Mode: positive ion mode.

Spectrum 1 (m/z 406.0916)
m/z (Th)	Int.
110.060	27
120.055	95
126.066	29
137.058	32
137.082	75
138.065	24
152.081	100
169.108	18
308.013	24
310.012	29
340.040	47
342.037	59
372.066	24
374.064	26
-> Losses from the precursor: CH4O to 374.064. Low-mass fragments fit 169.108 C7H13N4O+, 126.066 C5H8N3O+, 120.055 C6H6N3+. No formula scored well. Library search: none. Observed at 322 s.

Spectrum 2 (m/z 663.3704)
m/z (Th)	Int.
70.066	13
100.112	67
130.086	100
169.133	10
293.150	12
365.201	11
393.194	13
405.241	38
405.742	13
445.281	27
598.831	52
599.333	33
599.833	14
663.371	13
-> Low-mass fragments fit 100.112 C6H14N+, 70.066 C4H8N+. No formula scored well. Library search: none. Observed at 448 s.

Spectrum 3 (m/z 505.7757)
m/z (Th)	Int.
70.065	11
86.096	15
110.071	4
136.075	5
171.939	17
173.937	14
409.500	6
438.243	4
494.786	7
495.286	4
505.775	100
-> Low-mass fragments fit 110.071 C5H8N3+, 86.096 C5H12N+, 70.065 C4H8N+. No formula scored well. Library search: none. Observed at 403 s.

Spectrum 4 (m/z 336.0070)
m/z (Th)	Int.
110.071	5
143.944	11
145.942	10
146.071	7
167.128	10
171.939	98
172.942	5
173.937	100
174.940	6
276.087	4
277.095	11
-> Likely inorganic or metal-containing ion. Observed at 312 s.

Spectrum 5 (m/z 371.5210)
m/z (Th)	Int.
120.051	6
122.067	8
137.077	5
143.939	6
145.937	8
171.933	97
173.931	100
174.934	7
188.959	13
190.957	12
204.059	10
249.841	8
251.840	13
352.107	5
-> Likely inorganic or metal-containing ion. Observed at 359 s.

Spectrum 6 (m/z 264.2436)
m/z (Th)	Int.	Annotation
67.054	1	C5H7+
79.055	5	C6H7+
81.070	11	C6H9+
91.054	2	C7H7+
93.070	8	C7H9+
95.086	8	C7H11+
107.086	8	C8H11+
109.101	7	C8H13+
121.101	3	C9H13+
123.117	4	C9H15+
135.117	5	C10H15+
149.132	7	C11H17+
264.243	100	precursor
-> Likely formula C16H29N3 ([M+H]+, ion C16H30N3+). Observed at 490 s.

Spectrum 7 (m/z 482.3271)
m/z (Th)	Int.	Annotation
95.085	25	C7H11+
123.080	17	C8H11O+
130.066	11	C9H8N+
147.080	8	C10H11O+
157.101	7	C12H13+
161.096	10	C11H13O+
164.107	8	C10H14NO+
171.116	8	C13H15+
182.117	9	C10H16NO2+
403.264	9	C28H35O2+ (C2H9NO2 lost)
421.275	37	C28H37O3+ (C2H7NO lost)
422.278	11
480.748	12
482.327	100	precursor
-> Ion formula probably C30H44NO4+. Observed at 519 s.

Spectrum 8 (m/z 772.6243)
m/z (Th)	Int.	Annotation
184.073	100	C5H15NO4P+
185.077	5
448.283	16	C22H43NO6P+
772.623	14	precursor
-> Likely formula C44H86NO7P ([M+H]+, ion C44H87NO7P+). Observed at 836 s.

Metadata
Sample origin: Axinella (sponge)
Method: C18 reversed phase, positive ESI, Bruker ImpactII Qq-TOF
Extract: dichloromethane-methanol (1:1)
Setting: Solomon Islands
Material: frozen sponge tissue
Dataset: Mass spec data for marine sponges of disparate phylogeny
